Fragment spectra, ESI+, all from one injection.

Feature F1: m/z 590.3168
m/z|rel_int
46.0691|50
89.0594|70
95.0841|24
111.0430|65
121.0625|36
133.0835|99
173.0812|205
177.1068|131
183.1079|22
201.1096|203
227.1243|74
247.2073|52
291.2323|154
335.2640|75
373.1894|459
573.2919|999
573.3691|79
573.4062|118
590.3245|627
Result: C28H48NO12+; most likely C28H44O12 as [M+NH4]+. No structure assigned. (p = 0.89). RT 11.2 min.
Chance of each structure for C28H44O12 [M+NH4]+: O=C1CCCCC(=O)OCCCCOC(=O)CCC(=O)OCCCCOC(=O)CCCCC(=O)OCCCCO1 (in silico) 11%; not listed 89%
Annotated peaks: 89.0594 C4H9O2+; 111.0430 C6H7O2+; 173.0812 C8H13O4+; 247.2073 C17H27O+; 291.2323 C19H31O2+; 373.1894 C18H29O8+; 573.2919 C28H45O12+; 590.3245 C28H48NO12+ (precursor)

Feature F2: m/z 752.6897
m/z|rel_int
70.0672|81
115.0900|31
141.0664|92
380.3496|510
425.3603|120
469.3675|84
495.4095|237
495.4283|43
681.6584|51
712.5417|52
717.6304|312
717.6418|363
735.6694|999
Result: Tentative composition C50H90NO3+. This scan alone may not settle the call. (p = 0.74). RT 11.2 min.
Annotated peaks: 380.3496 C24H46NO2+; 469.3675 C31H49O3+; 681.6584 C47H85O2+; 735.6694 C50H87O3+

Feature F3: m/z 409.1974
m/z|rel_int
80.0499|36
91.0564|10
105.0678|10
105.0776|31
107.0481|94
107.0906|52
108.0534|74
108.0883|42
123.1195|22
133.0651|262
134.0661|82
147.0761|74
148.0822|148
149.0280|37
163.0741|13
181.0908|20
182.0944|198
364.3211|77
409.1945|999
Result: Fragments with one fitting formula: 80.0499 C5H6N+. RT 11.2 min.

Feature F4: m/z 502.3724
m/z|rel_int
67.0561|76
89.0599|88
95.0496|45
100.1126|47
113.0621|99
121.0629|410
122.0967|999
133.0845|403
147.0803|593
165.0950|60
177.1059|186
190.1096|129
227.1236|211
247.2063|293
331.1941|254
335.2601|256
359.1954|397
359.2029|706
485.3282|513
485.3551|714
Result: Fragments with one fitting formula: 122.0967 C8H12N+, 89.0599 C4H9O2+. RT 11.2 min.

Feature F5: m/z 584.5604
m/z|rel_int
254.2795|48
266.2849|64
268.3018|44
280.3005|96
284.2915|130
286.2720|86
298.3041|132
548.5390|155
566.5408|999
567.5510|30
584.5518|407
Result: Tentative composition C36H74NO4+. Another ion of the same compound would help confirm this. Much of the strong signal is not assigned to this ion. RT 11.3 min.

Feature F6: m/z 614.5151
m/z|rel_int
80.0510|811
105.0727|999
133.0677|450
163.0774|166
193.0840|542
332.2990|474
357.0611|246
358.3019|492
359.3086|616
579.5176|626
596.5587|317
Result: The ion is C37H69NNaO4+. Another ion of the same compound would help confirm this. RT 11.3 min.

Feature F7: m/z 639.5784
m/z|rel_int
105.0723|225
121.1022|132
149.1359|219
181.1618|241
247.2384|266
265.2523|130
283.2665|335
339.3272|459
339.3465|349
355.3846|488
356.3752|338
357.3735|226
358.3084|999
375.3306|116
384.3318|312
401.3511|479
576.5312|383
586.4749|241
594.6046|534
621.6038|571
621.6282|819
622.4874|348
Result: Fragments with one fitting formula: 121.1022 C9H13+. RT 11.3 min.

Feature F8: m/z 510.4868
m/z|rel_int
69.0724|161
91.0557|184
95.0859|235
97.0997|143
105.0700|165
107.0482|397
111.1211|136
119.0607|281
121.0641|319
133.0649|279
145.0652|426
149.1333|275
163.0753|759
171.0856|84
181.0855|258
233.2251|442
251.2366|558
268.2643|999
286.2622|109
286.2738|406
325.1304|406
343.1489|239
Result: C32H64NO3+; most likely C32H63NO3 as [M+H]+. No structure assigned. (p = 0.74). RT 11.3 min.
Annotated peaks: 91.0557 C7H7+; 95.0859 C7H11+; 105.0700 C8H9+; 107.0482 C7H7O+; 121.0641 C8H9O+; 133.0649 C9H9O+; 149.1333 C11H17+; 233.2251 C17H29+; 251.2366 C17H31O+; 268.2643 C17H34NO+; 286.2738 C17H36NO2+

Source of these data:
Source given for the study: unidentified soil organisms
Acquired on: TripleTOF 5600
Method: positive mode, TripleTOF 5600
Material: soil
Dataset: Nitrogen deposition soil samples
Tags: untargeted soil metabolomics
MassIVE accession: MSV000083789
